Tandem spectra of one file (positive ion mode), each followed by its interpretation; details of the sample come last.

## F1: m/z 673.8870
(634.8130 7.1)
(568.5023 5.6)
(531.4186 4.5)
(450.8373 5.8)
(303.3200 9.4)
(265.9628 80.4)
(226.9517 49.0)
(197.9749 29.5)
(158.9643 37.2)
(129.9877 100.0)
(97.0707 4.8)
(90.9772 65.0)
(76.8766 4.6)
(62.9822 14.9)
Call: Likely inorganic or metal-containing ion. Confidence 0.80. tR 13.3 min.

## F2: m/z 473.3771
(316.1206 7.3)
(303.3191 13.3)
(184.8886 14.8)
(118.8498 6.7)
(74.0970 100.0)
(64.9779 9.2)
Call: Fragments with one fitting formula: 74.0970 C4H12N+. Formula candidates: C26H53N2O3S+ (score 0.09, explains 39%). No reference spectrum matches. tR 13.5 min.

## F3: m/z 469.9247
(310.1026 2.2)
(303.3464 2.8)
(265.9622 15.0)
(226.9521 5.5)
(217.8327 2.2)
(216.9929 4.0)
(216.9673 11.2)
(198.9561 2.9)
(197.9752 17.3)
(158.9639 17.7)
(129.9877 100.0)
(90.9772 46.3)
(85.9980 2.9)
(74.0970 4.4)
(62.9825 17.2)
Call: Likely inorganic or metal-containing ion. Confidence 0.80. tR 13.5 min.

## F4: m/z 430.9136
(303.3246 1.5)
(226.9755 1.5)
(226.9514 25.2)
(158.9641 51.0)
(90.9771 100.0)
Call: Reads as salt cluster ion (C6H6O12Na7+). Confidence 0.84. tR 13.4 min.

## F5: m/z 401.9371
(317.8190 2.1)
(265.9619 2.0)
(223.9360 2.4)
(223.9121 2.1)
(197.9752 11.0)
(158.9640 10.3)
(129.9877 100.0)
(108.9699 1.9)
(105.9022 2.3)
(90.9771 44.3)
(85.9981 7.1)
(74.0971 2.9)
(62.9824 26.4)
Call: Likely inorganic or metal-containing ion. Confidence 0.80. tR 13.4 min.

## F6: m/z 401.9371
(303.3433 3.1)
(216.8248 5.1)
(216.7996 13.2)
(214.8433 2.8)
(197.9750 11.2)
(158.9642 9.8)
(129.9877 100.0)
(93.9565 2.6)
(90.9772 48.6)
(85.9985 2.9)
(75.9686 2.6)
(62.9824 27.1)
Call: Likely inorganic or metal-containing ion. Confidence 0.80. tR 13.5 min.

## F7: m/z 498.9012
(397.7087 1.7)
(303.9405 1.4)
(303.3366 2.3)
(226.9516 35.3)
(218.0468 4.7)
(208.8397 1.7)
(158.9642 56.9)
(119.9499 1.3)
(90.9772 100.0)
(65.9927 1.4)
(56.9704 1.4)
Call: Reads as salt cluster ion (C7H3O10F6Na6+). Confidence 0.96. tR 13.4 min.

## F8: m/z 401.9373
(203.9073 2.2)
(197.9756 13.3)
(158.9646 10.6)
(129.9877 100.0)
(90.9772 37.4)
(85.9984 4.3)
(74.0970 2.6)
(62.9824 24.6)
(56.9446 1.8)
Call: Likely inorganic or metal-containing ion. Confidence 0.80. tR 13.3 min.

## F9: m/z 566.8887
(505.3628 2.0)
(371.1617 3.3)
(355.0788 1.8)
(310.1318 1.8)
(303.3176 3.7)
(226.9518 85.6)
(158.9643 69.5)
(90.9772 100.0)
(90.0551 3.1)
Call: Likely inorganic or metal-containing ion. Confidence 0.80. tR 13.3 min.

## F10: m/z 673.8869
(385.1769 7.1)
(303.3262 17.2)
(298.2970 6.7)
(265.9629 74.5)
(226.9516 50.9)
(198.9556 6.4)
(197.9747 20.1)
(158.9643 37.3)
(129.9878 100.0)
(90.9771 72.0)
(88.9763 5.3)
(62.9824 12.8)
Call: Likely inorganic or metal-containing ion. Confidence 0.80. tR 13.5 min.

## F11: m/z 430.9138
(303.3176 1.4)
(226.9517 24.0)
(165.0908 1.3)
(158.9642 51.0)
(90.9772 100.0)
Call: Reads as salt cluster ion (C6H6O12Na7+). Confidence 0.84. tR 13.5 min.

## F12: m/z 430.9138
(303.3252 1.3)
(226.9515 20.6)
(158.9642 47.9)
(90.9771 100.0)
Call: Reads as salt cluster ion (C6H6O12Na7+). Confidence 0.84. tR 13.4 min.

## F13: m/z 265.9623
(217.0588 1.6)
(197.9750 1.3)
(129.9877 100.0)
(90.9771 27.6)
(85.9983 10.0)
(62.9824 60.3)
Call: Likely inorganic or metal-containing ion. Confidence 0.80. tR 13.3 min.

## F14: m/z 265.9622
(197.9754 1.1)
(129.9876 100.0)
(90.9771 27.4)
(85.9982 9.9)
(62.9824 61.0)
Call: Likely inorganic or metal-containing ion. Confidence 0.80. tR 13.4 min.

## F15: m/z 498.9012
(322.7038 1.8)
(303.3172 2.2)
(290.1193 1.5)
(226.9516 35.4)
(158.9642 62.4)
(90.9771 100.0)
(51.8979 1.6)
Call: Reads as salt cluster ion (C7H3O10F6Na6+). Confidence 0.96. tR 13.5 min.

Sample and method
Source given for the study: environmental samples
Mass spectrometer: Q Exactive HF
Study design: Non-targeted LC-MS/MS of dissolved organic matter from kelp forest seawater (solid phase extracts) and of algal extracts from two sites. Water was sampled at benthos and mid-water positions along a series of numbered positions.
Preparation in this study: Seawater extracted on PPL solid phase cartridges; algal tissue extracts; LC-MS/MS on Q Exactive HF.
Extract: PPL solid phase extraction
Water position: Mid_water
Setting: kelp forest site 2
Material: seawater dissolved organic matter
Dataset: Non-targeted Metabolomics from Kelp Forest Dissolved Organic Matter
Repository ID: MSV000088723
